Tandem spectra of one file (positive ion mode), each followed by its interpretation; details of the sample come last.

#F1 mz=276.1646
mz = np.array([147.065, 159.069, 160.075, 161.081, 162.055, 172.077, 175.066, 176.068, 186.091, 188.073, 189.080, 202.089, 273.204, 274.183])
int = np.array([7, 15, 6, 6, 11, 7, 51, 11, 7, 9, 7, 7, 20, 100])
Reads as calcium adduct ion (CaC15H26NO+). This scan alone may not settle the call. RT = 4.2 min

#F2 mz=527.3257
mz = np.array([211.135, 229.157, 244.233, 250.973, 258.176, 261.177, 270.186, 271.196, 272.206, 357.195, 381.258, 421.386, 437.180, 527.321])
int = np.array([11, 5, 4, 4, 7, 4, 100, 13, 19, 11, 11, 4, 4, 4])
[M+Na]+ of C26H48O9; a weak lead is Rha-C10-C10, CCCCCCCC(CC(=O)O)OC(=O)CC(CCCCCCC)OC1OC(C)C(O)C(O)C1O or something close to it. RT = 4.2 min.
Peak formulas, by exact mass: 211.135 C12H19O3+; 381.258 C20H38NaO5+; 527.321 C26H48NaO9+ (precursor)
Structure candidates for C26H48O9 [M+Na]+, most likely first: Rha-C10-C10, CCCCCCCC(CC(=O)O)OC(=O)CC(CCCCCCC)OC1OC(C)C(O)C(O)C1O 55%; other 45%

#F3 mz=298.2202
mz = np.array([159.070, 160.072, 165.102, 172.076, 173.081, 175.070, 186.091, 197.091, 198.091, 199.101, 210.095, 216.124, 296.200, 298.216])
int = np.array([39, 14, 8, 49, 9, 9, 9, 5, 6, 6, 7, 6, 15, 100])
Ion formula probably C20H28NO+. This scan alone may not settle the call. RT = 4.4 min

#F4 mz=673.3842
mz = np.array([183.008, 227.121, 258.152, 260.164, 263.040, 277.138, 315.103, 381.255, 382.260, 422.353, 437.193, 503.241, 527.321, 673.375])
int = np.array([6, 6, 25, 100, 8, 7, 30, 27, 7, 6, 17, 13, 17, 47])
Ion formula probably C32H58NaO13+. This scan alone may not settle the call. RT = 4.4 min.
Peak formulas, by exact mass: 277.138 C14H22NaO4+; 503.241 C22H40NaO11+; 673.375 C32H58NaO13+ (precursor)
Structure candidates for C32H58O13 [M+Na]+, most likely first: Rha-Rha-C10-C10, CCCCCCCC(CC(=O)O)OC(=O)CC(CCCCCCC)OC1OC(C)C(O)C(O)C1OC1OC(C)C(O)C(O)C1O 35%; CCCCCCCC(CC(=O)O)OC(=O)CC(CCCCCCC)OC1OC(C)C(O)C(OC2OC(C)C(O)C(O)C2O)C1O 3%; CCCCCCCC(CC(=O)O)OC(=O)CC(CCCCCCC)OC1(OC2OC(C)C(O)C(O)C2O)COC(C)C(O)C1O 3%; other 59%

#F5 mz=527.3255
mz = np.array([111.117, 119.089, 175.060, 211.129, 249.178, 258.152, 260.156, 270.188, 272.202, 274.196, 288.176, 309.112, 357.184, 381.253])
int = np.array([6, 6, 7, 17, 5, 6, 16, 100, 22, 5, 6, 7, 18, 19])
Ion formula probably C26H48NaO9+. This scan alone may not settle the call. Some main peaks are unassigned, so the spectrum may be mixed. RT = 4.4 min

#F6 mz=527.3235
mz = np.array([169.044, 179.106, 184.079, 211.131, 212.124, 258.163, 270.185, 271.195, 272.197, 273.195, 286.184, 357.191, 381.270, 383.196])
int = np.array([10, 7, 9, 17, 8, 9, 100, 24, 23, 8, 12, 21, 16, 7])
[M+Na]+ of C26H48O9; a weak lead is Rha-C10-C10, CCCCCCCC(CC(=O)O)OC(=O)CC(CCCCCCC)OC1OC(C)C(O)C(O)C1O or something close to it. This scan alone may not settle the call. RT = 4.4 min.
Structure candidates for C26H48O9 [M+Na]+, most likely first: Rha-C10-C10, CCCCCCCC(CC(=O)O)OC(=O)CC(CCCCCCC)OC1OC(C)C(O)C(O)C1O 33%; other 67%

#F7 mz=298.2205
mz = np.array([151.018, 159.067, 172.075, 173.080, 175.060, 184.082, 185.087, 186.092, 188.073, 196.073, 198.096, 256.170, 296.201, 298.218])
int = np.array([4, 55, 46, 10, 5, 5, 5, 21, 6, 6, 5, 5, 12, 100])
C20H28NO+; most likely C20H27NO as [M+H]+. No structure assigned. This scan alone may not settle the call. RT = 4.4 min.
Peak formulas, by exact mass: 172.075 C11H10NO+; 186.092 C12H12NO+; 256.170 C17H22NO+ (C3H6 lost); 298.218 C20H28NO+ (precursor)
Structure candidates for C20H27NO [M+H]+, most likely first: 2-[(Z)-undec-4-enyl]-1H-quinolin-4-one, CCCCCCC=CCCCc1cc(=O)c2ccccc2[nH]1 7%; 2-undec-3-enyl-1H-quinolin-4-one, CCCCCCCC=CCCc1cc(=O)c2ccccc2[nH]1 6%; 2-[(Z)-dec-3-enyl]-1-methylquinolin-4-one, CCCCCCC=CCCc1cc(=O)c2ccccc2n1C 3%; other 84%

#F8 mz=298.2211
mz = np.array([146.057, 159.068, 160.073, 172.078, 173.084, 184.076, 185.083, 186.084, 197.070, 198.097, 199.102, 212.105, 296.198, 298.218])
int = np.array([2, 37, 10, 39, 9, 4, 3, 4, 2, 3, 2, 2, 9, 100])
[M+H]+ of C20H27NO; a weak lead is CCCCCCCCC=CCc1cc(=O)c2ccccc2[nH]1 or something close to it. Class: Quinolines and derivatives. RT = 4.5 min.
Peak formulas, by exact mass: 172.078 C11H10NO+; 184.076 C12H10NO+; 212.105 C14H14NO+ (C6H14 lost); 298.218 C20H28NO+ (precursor)
Structure candidates for C20H27NO [M+H]+, most likely first: CCCCCCCCC=CCc1cc(=O)c2ccccc2[nH]1 51%; 2-[(E)-dec-1-enyl]-1-methylquinolin-4-one, CCCCCCCCC=Cc1cc(=O)c2ccccc2n1C 6%; 2-octyl-1-prop-1-enylquinolin-4-one, CC=Cn1c(CCCCCCCC)cc(=O)c2ccccc21 4%; other 39%

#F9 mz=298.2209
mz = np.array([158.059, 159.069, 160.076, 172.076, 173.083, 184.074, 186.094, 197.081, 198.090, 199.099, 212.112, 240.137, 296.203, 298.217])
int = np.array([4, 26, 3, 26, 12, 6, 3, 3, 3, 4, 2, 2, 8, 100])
[M+H]+ of C20H27NO; a weak lead is CCCCCCCCC=CCc1cc(=O)c2ccccc2[nH]1 or something close to it. Class: Quinolines and derivatives. RT = 4.6 min.
Peak formulas, by exact mass: 158.059 C10H8NO+; 160.076 C10H10NO+; 172.076 C11H10NO+; 184.074 C12H10NO+; 198.090 C13H12NO+; 240.137 C16H18NO+ (C4H10 lost); 298.217 C20H28NO+ (precursor)
Structure candidates for C20H27NO [M+H]+, most likely first: CCCCCCCCC=CCc1cc(=O)c2ccccc2[nH]1 51%; 2-[(E)-dec-1-enyl]-1-methylquinolin-4-one, CCCCCCCCC=Cc1cc(=O)c2ccccc2n1C 6%; 2-octyl-1-prop-1-enylquinolin-4-one, CC=Cn1c(CCCCCCCC)cc(=O)c2ccccc21 4%; other 39%

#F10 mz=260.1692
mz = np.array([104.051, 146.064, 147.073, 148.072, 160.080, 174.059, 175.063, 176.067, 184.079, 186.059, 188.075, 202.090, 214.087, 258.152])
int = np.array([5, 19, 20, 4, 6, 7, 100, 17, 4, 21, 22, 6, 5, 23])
Reads as calcium adduct ion (CaC15H26N+). This scan alone may not settle the call. RT = 4.6 min

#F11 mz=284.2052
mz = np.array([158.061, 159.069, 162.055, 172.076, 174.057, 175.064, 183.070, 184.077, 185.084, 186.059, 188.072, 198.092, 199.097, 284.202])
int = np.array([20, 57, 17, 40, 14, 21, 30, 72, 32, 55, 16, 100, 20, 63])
Reads as calcium adduct ion (CaC15H32O2+). This scan alone may not settle the call. RT = 4.6 min

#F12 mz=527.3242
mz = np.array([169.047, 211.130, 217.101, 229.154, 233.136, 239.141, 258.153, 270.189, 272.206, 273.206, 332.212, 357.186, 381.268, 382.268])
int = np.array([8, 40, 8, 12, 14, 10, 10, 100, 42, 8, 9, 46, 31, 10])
Ion formula probably C26H48NaO9+. This scan alone may not settle the call. RT = 4.6 min

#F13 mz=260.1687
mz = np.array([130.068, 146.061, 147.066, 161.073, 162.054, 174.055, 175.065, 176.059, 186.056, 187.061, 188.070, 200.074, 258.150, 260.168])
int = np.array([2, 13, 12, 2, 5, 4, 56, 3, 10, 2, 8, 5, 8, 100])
Tentatively 2-heptyl-3-hydroxy-4(1H)-Quinolone, CCCCCCCc1nc2ccccc2c(O)c1O (C16H21NO2, [M+H]+). RT = 4.6 min.
Peak formulas, by exact mass: 146.061 C9H8NO+; 162.054 C9H8NO2+ (C7H14 lost); 174.055 C10H8NO2+ (C6H14 lost); 188.070 C11H10NO2+ (C5H12 lost)
Structure candidates for C16H21NO2 [M+H]+, most likely first: 2-heptyl-3-hydroxy-4(1H)-Quinolone, CCCCCCCc1nc2ccccc2c(O)c1O 51%; other 49%

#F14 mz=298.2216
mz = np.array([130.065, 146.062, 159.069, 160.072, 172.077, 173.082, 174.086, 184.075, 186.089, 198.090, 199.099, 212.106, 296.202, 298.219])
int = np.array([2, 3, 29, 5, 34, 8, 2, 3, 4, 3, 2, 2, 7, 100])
[M+H]+ of C20H27NO; a weak lead is CCCCCCCCC=CCc1cc(=O)c2ccccc2[nH]1 or something close to it. Class: Quinolines and derivatives. RT = 4.6 min.
Peak formulas, by exact mass: 130.065 C9H8N+; 146.062 C9H8NO+; 172.077 C11H10NO+; 184.075 C12H10NO+; 186.089 C12H12NO+; 198.090 C13H12NO+; 212.106 C14H14NO+ (C6H14 lost); 298.219 C20H28NO+ (precursor)
Structure candidates for C20H27NO [M+H]+, most likely first: CCCCCCCCC=CCc1cc(=O)c2ccccc2[nH]1 51%; 2-[(E)-dec-1-enyl]-1-methylquinolin-4-one, CCCCCCCCC=Cc1cc(=O)c2ccccc2n1C 6%; 2-octyl-1-prop-1-enylquinolin-4-one, CC=Cn1c(CCCCCCCC)cc(=O)c2ccccc21 4%; other 39%

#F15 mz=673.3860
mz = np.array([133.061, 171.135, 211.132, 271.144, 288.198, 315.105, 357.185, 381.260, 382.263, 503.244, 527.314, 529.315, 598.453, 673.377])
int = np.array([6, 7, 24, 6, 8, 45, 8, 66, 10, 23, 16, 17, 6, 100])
[M+Na]+ of C32H58O13; a weak lead is Rha-Rha-C10-C10, CCCCCCCC(CC(=O)O)OC(=O)CC(CCCCCCC)OC1OC(C)C(O)C(O)C1OC1OC(C)C(O)C(O)C1O or something close to it. Class: Fatty Acyls. This scan alone may not settle the call. RT = 4.7 min.
Peak formulas, by exact mass: 133.061 C7H10NaO+; 527.314 C26H48NaO9+; 673.377 C32H58NaO13+ (precursor)
Structure candidates for C32H58O13 [M+Na]+, most likely first: Rha-Rha-C10-C10, CCCCCCCC(CC(=O)O)OC(=O)CC(CCCCCCC)OC1OC(C)C(O)C(O)C1OC1OC(C)C(O)C(O)C1O 59%; CCCCCCCC(CC(=O)O)OC(=O)CC(CCCCCCC)OC1OC(C)C(O)C(OC2OC(C)C(O)C(O)C2O)C1O 5%; CCCCCCCC(CC(=O)O)OC(=O)CC(CCCCCCC)OC1(OC2OC(C)C(O)C(O)C2O)COC(C)C(O)C1O 5%; CCCCCC(C)C(CC(=O)O)OC(=O)CC(OC1OC(C)C(O)C(O)C1OC1OC(C)C(O)C(O)C1O)C(C)CCCCC 4%; other 27%

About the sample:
Organism: Pseudomonas aeruginosa
Instrument: microTOF LC
Sample metadata: genotype: transposon insertion mutant from library; strain: PA14; extract: ethyl acetate/methanol
Title: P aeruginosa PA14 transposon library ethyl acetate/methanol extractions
